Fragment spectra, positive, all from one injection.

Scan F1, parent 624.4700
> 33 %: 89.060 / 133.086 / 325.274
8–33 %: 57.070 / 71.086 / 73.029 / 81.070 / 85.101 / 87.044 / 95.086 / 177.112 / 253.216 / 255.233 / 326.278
Best ion formula, uncertain: C32H66NO10+. Estimated probability 0.59. It comes off at 430 s.

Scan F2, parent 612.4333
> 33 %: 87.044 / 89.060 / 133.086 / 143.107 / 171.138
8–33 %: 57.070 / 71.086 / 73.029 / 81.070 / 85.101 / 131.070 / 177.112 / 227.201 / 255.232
Likely formula C30H58O11 ([M+NH4]+, ion C30H62NO11+). Likely class: Fatty Acyls. This scan alone may not settle the call. Estimated probability 0.89. It comes off at 431 s.
Candidates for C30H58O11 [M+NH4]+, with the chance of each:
CCCCCC(=O)OCCOCCOCCOCCOCCOCCOCCOCCOC(=O)C(CC)CCCC 0.19
CCCCCCCC(=O)OCCOCCOCCOCCOCCOCCOCCOCCOC(=O)CCCCC 0.16
not listed 0.65

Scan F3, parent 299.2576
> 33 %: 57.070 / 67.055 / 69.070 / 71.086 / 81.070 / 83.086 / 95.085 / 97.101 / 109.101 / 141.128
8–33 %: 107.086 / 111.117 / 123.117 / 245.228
Likely formula C18H34O3 ([M+H]+, ion C18H35O3+). Likely class: Fatty Acyls. Estimated probability 0.82. It comes off at 431 s.
Candidates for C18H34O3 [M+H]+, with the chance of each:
9-Oxooctadecanoic acid, CCCCCCCCCC(=O)CCCCCCCC(=O)O 0.30
10-Oxooctadecanoic acid, CCCCCCCCC(=O)CCCCCCCCC(=O)O 0.05
FA 18:1+1O, CCCCCCCCC1OC1CCCCCCCC(=O)O 0.04
not listed 0.61

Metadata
Sample origin: Homo sapiens
MS platform: Q Exactive
This injection: extract: 100% water; swab type: S1; material: feces; method: C18 RP-UHPLC Q Exactive positive
Study: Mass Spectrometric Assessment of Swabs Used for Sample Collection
